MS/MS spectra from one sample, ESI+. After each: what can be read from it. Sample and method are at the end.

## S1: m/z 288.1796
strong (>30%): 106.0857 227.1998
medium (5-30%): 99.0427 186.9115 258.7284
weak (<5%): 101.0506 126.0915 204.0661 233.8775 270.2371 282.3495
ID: Ion formula probably C14H26NO5+. This scan alone may not settle the call. Estimated probability 0.76. It comes off at 133 s.
Fragment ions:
  106.0857 = C4H12NO2+
  99.0427 = C5H7O2+

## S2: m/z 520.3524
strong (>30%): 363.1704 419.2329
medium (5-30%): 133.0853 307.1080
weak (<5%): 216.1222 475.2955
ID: Likely formula C30H47O4P ([M+NH4]+, ion C30H51NO4P+). Estimated probability 0.74. It comes off at 175 s.
Fragment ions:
  475.2955 = C28H44O4P+
  419.2329 = C24H36O4P+
  363.1704 = C20H28O4P+
  307.1080 = C16H20O4P+
Candidates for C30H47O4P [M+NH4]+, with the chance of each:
  bis(2,4-ditert-butylphenyl) ethyl phosphate, CCOP(=O)(Oc1ccc(C(C)(C)C)cc1C(C)(C)C)Oc1ccc(C(C)(C)C)cc1C(C)(C)C (0.42)
  not listed (0.58)

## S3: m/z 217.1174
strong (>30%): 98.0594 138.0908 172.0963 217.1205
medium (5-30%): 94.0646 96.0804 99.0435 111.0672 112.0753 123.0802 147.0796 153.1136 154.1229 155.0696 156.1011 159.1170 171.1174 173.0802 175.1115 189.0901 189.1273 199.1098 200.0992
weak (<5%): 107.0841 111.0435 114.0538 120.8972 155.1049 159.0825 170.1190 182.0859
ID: Mass differences fit CH3NO to 172.0963. Tentative formulas, best first: C9H17N2O4+ (66% of fragment height). Top candidate: [M+H]+ of C9H16N2O4. Under C9H17N2O4+: peaks explained: 173.0802 C8H13O4+, 172.0963 C8H14NO3+, 156.1011 C8H14NO2+, 155.0696 C8H11O3+, 138.0908 C8H12NO+, 123.0802 C8H11O+, 112.0753 C6H10NO+, 99.0435 C5H7O2+, 98.0594 C5H8NO+, 96.0804 C6H10N+, 94.0646 C6H8N+. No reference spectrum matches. It comes off at 192 s.

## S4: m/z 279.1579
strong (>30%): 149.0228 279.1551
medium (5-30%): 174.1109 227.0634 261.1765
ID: Likely formula C16H22O4 ([M+H]+, ion C16H23O4+). Likely class: Benzene and substituted derivatives. Estimated probability 0.78. It comes off at 80 s.
Fragment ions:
  279.1551 = C16H23O4+ precursor
  149.0228 = C8H5O3+
Candidates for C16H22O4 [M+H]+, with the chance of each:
  Dibutyl phthalate, CCCCOC(=O)c1ccccc1C(=O)OCCCC (0.30)
  Diisobutyl phthalate, CC(C)COC(=O)c1ccccc1C(=O)OCC(C)C (0.05)
  Octyl hydrogen phthalate, CCCCCCCCOC(=O)c1ccccc1C(=O)O (0.05)
  not listed (0.60)

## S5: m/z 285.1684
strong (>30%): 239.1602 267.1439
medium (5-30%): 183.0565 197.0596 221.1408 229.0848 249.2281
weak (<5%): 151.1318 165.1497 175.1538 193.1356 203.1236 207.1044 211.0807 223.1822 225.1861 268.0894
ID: Composition C15H25O5+; not identified further. This scan alone may not settle the call. Some main peaks are unassigned, so the spectrum may be mixed. It comes off at 168 s.

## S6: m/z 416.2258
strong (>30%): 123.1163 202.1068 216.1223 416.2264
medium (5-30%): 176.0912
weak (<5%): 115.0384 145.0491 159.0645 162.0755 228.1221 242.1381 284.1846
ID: Ion formula probably C20H34NO8+. Estimated probability 0.51. It comes off at 168 s.
Fragment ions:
  416.2264 = C20H34NO8+ precursor
  242.1381 = C12H20NO4+
  216.1223 = C10H18NO4+
  202.1068 = C9H16NO4+
  176.0912 = C7H14NO4+
  162.0755 = C6H12NO4+
  159.0645 = C7H11O4+
  123.1163 = C9H15+

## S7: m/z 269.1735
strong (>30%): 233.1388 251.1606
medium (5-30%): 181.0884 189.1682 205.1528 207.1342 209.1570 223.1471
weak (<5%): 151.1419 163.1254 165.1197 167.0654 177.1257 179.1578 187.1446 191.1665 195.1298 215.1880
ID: Ion formula probably C15H25O4+. It comes off at 164 s.

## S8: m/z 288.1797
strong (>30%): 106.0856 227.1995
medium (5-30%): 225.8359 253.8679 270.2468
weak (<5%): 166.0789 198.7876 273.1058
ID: Ion formula probably C14H26NO5+. This scan alone may not settle the call. Estimated probability 0.85. It comes off at 52 s.
Fragment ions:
  106.0856 = C4H12NO2+

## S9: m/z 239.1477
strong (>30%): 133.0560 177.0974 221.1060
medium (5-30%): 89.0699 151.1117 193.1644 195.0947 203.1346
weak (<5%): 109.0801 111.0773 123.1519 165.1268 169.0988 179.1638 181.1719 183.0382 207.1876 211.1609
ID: Composition C10H23O6+; not identified further. This scan alone may not settle the call. Some main peaks are unassigned, so the spectrum may be mixed. It comes off at 199 s.

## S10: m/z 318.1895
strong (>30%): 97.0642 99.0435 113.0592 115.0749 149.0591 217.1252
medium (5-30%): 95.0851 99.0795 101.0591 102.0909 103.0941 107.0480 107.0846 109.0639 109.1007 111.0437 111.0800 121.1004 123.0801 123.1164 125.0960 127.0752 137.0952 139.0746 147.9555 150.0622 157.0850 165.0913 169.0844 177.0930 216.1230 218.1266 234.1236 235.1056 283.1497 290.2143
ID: Tentative formulas, best first: C15H28NO6+ (87% of fragment height). Under C15H28NO6+: fragment formulas: 216.1230 C10H18NO4+, 169.0844 C9H13O3+, 157.0850 C8H13O3+, 149.0591 C9H9O2+, 139.0746 C8H11O2+, 137.0952 C9H13O+, 127.0752 C7H11O2+, 125.0960 C8H13O+, 123.1164 C9H15+, 123.0801 C8H11O+, 121.1004 C9H13+, 115.0749 C6H11O2+, 113.0592 C6H9O2+, 111.0800 C7H11O+, 111.0437 C6H7O2+, 109.1007 C8H13+, 109.0639 C7H9O+, 107.0846 C8H11+, 107.0480 C7H7O+, 102.0909 C5H12NO+, 101.0591 C5H9O2+, 99.0795 C6H11O+, 99.0435 C5H7O2+, 97.0642 C6H9O+, 95.0851 C7H11+. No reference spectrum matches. It comes off at 206 s.

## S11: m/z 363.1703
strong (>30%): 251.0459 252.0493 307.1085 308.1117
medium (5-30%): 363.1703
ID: Likely formula C20H27O4P ([M+H]+, ion C20H28O4P+). Some main peaks are unassigned, so the spectrum may be mixed. It comes off at 176 s.

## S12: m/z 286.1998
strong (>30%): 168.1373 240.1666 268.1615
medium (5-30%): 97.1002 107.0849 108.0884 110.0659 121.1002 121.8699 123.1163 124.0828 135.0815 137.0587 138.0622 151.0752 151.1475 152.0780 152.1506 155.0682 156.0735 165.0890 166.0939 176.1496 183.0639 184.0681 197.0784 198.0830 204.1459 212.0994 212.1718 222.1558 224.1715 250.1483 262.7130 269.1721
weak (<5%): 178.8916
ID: Ion formula probably C15H28NO4+. This scan alone may not settle the call. Some main peaks are unassigned, so the spectrum may be mixed. It comes off at 167 s.

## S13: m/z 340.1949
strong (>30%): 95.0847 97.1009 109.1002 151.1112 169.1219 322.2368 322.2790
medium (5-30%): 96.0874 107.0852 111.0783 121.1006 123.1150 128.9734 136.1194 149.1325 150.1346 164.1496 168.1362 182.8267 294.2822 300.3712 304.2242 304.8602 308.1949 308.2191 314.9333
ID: Fragments with one fitting formula: 169.1219 C10H17O2+, 151.1112 C10H15O+, 149.1325 C11H17+, 121.1006 C9H13+, 109.1002 C8H13+, 107.0852 C8H11+, 97.1009 C7H13+, 95.0847 C7H11+. Formula: undetermined. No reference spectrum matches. It comes off at 196 s.

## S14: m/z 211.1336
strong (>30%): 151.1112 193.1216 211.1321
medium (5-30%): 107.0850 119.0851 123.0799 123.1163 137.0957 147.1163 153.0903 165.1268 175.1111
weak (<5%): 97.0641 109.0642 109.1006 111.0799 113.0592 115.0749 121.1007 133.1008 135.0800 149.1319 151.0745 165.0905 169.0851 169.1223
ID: Fragments with one fitting formula: 165.1268 C11H17O+, 151.1112 C10H15O+, 147.1163 C11H15+, 137.0957 C9H13O+, 123.1163 C9H15+, 123.0799 C8H11O+, 119.0851 C9H11+, 107.0850 C8H11+. Formula: undetermined. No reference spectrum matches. It comes off at 202 s.

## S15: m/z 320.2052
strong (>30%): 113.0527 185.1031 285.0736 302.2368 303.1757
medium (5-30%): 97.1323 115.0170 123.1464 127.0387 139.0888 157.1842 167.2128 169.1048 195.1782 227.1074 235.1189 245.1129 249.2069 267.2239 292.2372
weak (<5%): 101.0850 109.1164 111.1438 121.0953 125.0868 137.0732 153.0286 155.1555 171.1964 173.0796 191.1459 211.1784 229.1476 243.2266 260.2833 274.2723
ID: Ion formula probably C15H30NO6+. This scan alone may not settle the call. It comes off at 197 s.

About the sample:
Sample origin: Homo sapiens
Acquired on: LTQ Orbitrap Velos
This injection: treatment: icMERS-CoV infection; method: lipidomics, positive mode, HSS T3 column, LTQ Orbitrap Velos; time: 48 h; extract: MPLEx chloroform phase (lipids); material: primary human microvascular endothelial cells
Study: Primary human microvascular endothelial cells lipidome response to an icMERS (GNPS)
